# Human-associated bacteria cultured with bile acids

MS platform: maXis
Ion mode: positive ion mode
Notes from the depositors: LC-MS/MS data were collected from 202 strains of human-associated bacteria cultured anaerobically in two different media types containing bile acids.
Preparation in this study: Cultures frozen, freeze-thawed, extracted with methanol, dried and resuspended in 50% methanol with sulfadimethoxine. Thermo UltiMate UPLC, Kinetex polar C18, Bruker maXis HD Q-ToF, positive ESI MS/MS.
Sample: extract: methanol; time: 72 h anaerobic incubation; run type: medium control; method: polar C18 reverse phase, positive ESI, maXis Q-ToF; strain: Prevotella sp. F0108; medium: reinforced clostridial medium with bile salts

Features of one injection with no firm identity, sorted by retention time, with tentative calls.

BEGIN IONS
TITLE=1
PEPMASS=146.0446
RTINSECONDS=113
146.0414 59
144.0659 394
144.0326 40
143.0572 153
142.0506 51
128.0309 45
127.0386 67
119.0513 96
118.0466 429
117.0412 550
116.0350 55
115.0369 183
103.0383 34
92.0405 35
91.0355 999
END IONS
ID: By mass alone: 116.0350 C4H6NO3+.

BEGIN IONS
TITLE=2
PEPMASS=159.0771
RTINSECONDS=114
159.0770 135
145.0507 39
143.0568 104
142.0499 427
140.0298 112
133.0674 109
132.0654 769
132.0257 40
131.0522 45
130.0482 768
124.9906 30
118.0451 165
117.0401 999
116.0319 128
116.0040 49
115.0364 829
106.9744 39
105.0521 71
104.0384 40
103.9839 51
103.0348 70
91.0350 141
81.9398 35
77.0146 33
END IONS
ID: Mass differences fit NH3 to 142.0499, HCN to 132.0654. By mass alone: 142.0499 C6H8NO3+, 132.0654 C5H10NO3+.

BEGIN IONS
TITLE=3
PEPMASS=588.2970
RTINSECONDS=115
586.2750 84
402.1964 87
385.1823 69
384.1833 284 C11H26N7O8+
366.1701 61
357.1738 78
356.1888 154 C10H26N7O7+
343.1550 66
304.1235 112
303.1219 810 C17H19O5+
286.1149 197
285.1119 999
275.1268 95 C16H19O4+
269.0881 99
268.0834 170 C13H10N5O2+
259.0934 93
257.1143 145
202.0693 712
201.0737 61
198.0769 70
188.0562 73
187.0963 660 C9H15O4+
185.0438 74 C8H9O5+
157.0463 134
155.0648 65
153.0527 72
143.0649 60
129.0868 95
END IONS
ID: Best ion formula, uncertain: C24H42N7O10+. This scan alone may not settle the call.

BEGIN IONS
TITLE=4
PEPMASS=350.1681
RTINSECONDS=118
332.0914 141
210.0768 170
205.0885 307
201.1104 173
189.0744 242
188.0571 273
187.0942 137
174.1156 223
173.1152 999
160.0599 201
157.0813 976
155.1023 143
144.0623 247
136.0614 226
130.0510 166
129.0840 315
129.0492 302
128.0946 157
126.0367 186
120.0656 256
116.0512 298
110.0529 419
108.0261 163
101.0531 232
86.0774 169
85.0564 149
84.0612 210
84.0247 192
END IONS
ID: By mass alone: 120.0656 C4H10NO3+.

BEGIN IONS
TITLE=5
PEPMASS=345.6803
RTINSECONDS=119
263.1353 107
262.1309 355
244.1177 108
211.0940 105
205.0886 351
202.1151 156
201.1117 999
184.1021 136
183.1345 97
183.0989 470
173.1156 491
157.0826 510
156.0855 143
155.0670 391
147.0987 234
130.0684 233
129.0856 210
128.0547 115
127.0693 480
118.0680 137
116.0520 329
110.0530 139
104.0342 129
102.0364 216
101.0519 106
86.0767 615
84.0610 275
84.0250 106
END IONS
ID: By mass alone: 104.0342 C3H6NO3+.

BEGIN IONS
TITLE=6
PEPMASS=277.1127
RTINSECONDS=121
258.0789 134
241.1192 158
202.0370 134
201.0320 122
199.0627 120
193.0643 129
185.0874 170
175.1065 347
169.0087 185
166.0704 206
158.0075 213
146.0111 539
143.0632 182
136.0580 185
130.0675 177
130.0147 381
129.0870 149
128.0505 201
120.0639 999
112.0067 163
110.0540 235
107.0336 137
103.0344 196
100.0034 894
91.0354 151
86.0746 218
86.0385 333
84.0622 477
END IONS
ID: No confident match or formula.

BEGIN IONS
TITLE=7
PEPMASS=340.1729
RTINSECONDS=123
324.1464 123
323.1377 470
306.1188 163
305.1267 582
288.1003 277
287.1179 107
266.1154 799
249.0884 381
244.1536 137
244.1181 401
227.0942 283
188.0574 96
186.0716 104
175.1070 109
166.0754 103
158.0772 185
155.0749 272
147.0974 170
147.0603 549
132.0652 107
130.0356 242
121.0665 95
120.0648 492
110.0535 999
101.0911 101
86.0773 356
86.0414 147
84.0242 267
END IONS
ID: By mass alone: 132.0652 C5H10NO3+, 120.0648 C4H10NO3+.

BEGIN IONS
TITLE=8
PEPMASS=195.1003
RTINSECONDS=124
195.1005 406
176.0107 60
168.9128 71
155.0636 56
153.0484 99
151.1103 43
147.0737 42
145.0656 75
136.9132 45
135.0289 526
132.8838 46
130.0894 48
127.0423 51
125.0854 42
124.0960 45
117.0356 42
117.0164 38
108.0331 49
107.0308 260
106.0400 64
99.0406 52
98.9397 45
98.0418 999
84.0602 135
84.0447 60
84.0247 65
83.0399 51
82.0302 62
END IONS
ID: Best ion formula, uncertain: C11H15O3+. This scan alone may not settle the call. Some main peaks are unassigned, so the spectrum may be mixed.

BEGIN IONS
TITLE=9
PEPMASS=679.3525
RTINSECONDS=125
679.3518 588 C29H47N10O9+ (precursor)
564.2791 118 C25H38N7O8+
552.2940 123
542.2932 102 C23H40N7O8+
533.2818 225
510.2402 120 C20H32N9O7+
503.4817 125
480.1978 120
441.2032 100
437.2288 322
436.2249 999
409.2336 356
408.2297 194
383.1190 109
374.6877 100
324.1600 132 C20H22NO3+
323.1383 463
305.1184 115 C20H17O3+
299.1607 102
277.1183 106
267.1171 159
266.1157 432 C13H12N7+
249.0929 241
248.1093 132
244.1188 380
195.0629 136 C6H7N6O2+
186.0781 206 C9H8N5+
110.0532 330
END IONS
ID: Best ion formula, uncertain: C29H47N10O9+. This scan alone may not settle the call.
Structure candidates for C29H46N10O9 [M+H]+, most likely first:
- CC(C)CC(NC(=O)CNC(=O)C(CCC(N)=O)NC(=O)C(N)Cc1cnc[nH]1)C(=O)N1CCCC1C(=O)NC(CCC(N)=O)C(=O)O 22%
- CC(NC(=O)C(NC(=O)C(Cc1cnc[nH]1)NC(=O)C(N)CCC(N)=O)C(C)C)C(=O)N1CCCC1C(=O)NC(CCC(N)=O)C(=O)O (in silico) 5%
- something else 73%

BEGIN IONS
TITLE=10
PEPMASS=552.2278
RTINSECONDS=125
542.2042 66
535.2552 64
510.2308 67
475.2022 63 C18H35O14+
463.1377 75
430.0591 62
384.1346 71
366.1649 75
349.1111 66 C14H21O10+
332.0659 73
324.1731 71
312.1907 95
256.1538 62 C13H22NO4+
244.1178 103 C11H18NO5+
204.0906 161
203.0904 999 C9H15O5+
195.0763 79
188.0572 113
187.0625 193 C11H9NO2+•
184.0994 70
169.0822 61
159.0633 146
155.0646 90
137.0645 128
136.0611 853 C4H10NO4+
130.9297 72
119.0329 61 C4H7O4+
110.0551 75
END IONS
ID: Best ion formula, uncertain: C23H38NO14+. This scan alone may not settle the call.

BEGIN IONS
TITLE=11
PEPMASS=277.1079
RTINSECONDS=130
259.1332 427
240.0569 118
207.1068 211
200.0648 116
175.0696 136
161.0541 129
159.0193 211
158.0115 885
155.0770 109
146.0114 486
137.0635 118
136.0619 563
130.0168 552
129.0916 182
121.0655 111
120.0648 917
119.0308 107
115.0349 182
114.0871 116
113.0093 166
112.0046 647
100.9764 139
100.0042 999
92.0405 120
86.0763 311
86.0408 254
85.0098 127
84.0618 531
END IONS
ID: By mass alone: 129.0916 C7H13O2+.

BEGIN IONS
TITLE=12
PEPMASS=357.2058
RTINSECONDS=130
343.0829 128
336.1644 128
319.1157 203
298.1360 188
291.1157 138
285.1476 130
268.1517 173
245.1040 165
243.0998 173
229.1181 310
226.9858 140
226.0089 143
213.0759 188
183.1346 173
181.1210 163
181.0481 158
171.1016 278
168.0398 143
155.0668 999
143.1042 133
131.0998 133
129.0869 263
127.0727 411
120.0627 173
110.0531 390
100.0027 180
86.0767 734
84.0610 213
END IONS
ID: By mass alone: 100.0027 C3H2NO3+.

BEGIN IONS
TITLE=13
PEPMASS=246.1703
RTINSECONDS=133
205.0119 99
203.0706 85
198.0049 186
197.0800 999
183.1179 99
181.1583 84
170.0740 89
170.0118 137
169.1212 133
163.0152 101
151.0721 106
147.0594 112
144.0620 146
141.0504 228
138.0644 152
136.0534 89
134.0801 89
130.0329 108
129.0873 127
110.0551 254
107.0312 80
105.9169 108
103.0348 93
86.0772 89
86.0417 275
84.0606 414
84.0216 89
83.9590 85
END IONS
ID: Best ion formula, uncertain: C12H24NO4+. Some main peaks are unassigned, so the spectrum may be mixed.

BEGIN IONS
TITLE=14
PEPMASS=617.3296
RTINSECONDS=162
617.3250 139 C30H45N6O8+ (precursor)
484.2945 87
445.2387 112
399.2004 169
341.1714 179
317.1823 252
316.1789 858
302.1429 105
298.1674 173
285.1337 104
284.1277 339 C17H18NO3+
245.1191 86
244.1195 196 C12H14N5O+
219.1226 111 C10H19O5+
217.1213 114 C14H17O2+
212.1364 87
211.1320 684 C12H19O3+
185.0779 181
184.1387 108
183.1363 999
173.0783 117
155.0665 682 C3H11N2O5+
147.0614 106
129.0857 95
127.0695 314
120.0633 180
110.0533 129
86.0767 280
END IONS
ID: Ion C30H45N6O8+, likely [M+H]+ of C30H44N6O8; structure open. Likely class: Polypeptides. This scan alone may not settle the call.
Structure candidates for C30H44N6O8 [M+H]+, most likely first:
- CC(C)CC(NC(=O)C1CCCN1C(=O)C(Cc1ccccc1)NC(=O)C1CCCN1C(=O)CN)C(=O)NC(CO)C(=O)O (in silico) 7%
- CCC(C)C(NC(=O)C1CCCN1C(=O)C(Cc1ccccc1)NC(=O)C1CCCN1C(=O)CN)C(=O)NC(CO)C(=O)O (in silico) 7%
- something else 86%

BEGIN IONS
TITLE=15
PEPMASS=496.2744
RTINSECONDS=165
379.1938 109
352.1975 209
351.1967 870
328.2142 56 C18H26N5O+
267.1074 122
266.1042 919 C14H12N5O+
254.1423 40
250.1499 46 C8H20N5O4+
239.1067 43 C16H15O2+
238.1082 138
231.1594 80
211.1323 103 C12H19O3+
197.1134 39
184.1386 150
184.0658 57
183.1359 999
183.0628 233 C7H9N3O3+•
173.1127 46
169.1199 112
169.0475 65
157.1198 46
155.0685 93
136.0588 119
127.0699 55
120.0630 70
115.0693 56
104.0374 38
86.0770 99
END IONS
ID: Best ion formula, uncertain: C23H38N5O7+. This scan alone may not settle the call.

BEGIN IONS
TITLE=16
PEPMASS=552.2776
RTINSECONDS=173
552.2778 999 C27H39N5NaO6+ (precursor)
440.1945 188
439.1907 848
399.1951 109
365.2124 146 C24H29O3+
342.1359 166
338.2182 61
337.2155 330
326.1967 53
324.1229 75 C19H18NO4+
296.1298 118 C18H18NO3+
263.1287 98
252.1245 164 C14H14N5+
245.1186 164 C15H17O3+
235.1336 185 C14H19O3+
233.1185 106 C14H17O3+
231.1047 114
230.1019 920
229.1426 51
217.1220 226 C14H17O2+
213.0752 239
183.1359 290 C9H20NaO2+
155.0666 264 C3H11N2O5+
136.0598 411
133.0435 74
120.0632 97
116.0526 175
86.0768 105
END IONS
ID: Ion C27H39N5NaO6+, likely [M+Na]+ of C27H39N5O6; structure open. This scan alone may not settle the call.
Structure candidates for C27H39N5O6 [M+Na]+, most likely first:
- CCC(C)C(NC(=O)C1CCCN1C(=O)C(Cc1ccccc1)NC(=O)C1CCCN1C(=O)CN)C(=O)O 8%
- CC(C)CC(NC(=O)C1CCCN1C(=O)C(Cc1ccccc1)NC(=O)C1CCCN1C(=O)CN)C(=O)O 4%
- something else 88%

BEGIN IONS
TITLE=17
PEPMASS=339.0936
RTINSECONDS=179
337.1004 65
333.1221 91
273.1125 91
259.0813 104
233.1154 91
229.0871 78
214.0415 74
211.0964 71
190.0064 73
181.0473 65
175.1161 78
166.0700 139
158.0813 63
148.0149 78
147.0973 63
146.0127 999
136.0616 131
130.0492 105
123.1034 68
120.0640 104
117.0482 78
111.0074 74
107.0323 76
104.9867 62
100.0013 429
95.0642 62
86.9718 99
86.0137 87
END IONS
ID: By mass alone: 130.0492 C5H8NO3+, 111.0074 C5H3O3+.

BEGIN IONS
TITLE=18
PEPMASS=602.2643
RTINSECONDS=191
499.2551 89 C26H35N4O6+
475.0171 80
428.1993 84
360.1904 135
341.1249 97 C17H17N4O4+
340.1259 286 C13H18N5O6+
314.1621 144
312.1477 88
263.1274 185 C15H19O4+
246.1220 299
245.1195 567 C12H21O3S+
218.1258 288
217.1232 999 C14H17O2+
217.0727 88 C10H9N4O2+
213.0804 85
203.1039 88
201.0916 154 C13H13O2+
185.1526 97 C11H21O2+
167.0670 261 C4H11N2O5+
155.0620 102
136.0584 87
129.0865 164
120.0677 165 C7H8N2+•
116.0522 100 C5H10NS+
110.0564 167
86.0759 140
86.0407 79
84.0223 104
END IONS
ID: Ion C29H40N5O7S+, likely [M+H]+ of C29H39N5O7S; structure open. This scan alone may not settle the call.
Structure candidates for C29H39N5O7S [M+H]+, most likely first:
- CSCCC(NC(=O)C1CCC(=O)N1)C(=O)N1CCCC1C(=O)NC(Cc1ccccc1)C(=O)N1CCCC1C(=O)O (in silico) 20%
- something else 80%

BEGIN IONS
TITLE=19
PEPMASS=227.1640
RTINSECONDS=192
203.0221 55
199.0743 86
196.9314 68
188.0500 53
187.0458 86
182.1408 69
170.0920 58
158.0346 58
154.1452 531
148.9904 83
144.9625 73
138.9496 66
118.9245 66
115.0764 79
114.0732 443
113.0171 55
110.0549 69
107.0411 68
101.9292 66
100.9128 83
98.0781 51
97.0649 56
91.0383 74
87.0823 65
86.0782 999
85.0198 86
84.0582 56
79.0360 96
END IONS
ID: By mass alone: 170.0920 C7H12N3O2+, 91.0383 C3H7O3+.
